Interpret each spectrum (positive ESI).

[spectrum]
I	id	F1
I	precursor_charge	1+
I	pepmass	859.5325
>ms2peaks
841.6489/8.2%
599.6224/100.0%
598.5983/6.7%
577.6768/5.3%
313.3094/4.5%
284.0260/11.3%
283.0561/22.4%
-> Ion formula probably C50H76NaO10+. Some main peaks are unassigned, so the spectrum may be mixed. Observed at 2684 s.

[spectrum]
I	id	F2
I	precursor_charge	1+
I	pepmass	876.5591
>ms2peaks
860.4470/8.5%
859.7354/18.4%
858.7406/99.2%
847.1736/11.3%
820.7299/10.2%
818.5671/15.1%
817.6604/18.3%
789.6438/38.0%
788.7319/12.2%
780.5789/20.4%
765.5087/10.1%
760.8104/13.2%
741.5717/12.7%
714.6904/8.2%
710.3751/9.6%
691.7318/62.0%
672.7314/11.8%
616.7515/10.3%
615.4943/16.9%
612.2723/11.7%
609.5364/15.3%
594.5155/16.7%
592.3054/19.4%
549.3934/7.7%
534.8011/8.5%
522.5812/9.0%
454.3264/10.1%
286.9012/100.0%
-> Ion formula probably C45H83NO13P+. Some main peaks are unassigned, so the spectrum may be mixed. Observed at 2681 s.

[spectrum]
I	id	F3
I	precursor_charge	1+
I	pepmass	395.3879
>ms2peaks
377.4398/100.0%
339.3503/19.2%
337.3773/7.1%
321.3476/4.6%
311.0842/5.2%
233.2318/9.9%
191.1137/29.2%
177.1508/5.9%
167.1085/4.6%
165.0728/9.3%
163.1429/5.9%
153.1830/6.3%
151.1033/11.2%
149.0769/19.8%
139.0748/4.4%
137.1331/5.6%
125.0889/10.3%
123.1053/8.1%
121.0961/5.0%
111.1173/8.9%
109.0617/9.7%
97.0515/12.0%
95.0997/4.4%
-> Ion formula C26H51O2+; adduct and structure open. A better scan would help confirm this. Some main peaks are unassigned, so the spectrum may be mixed. Observed at 2675 s.

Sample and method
Organism or sample type: Homo sapiens
MS platform: LTQ Orbitrap Velos
Sample metadata: treatment: mock infection (no virus); material: primary lung fibroblasts; method: lipidomics LC-MS/MS, positive mode, HSS T3, LTQ Orbitrap Velos; time: 0 h
Project: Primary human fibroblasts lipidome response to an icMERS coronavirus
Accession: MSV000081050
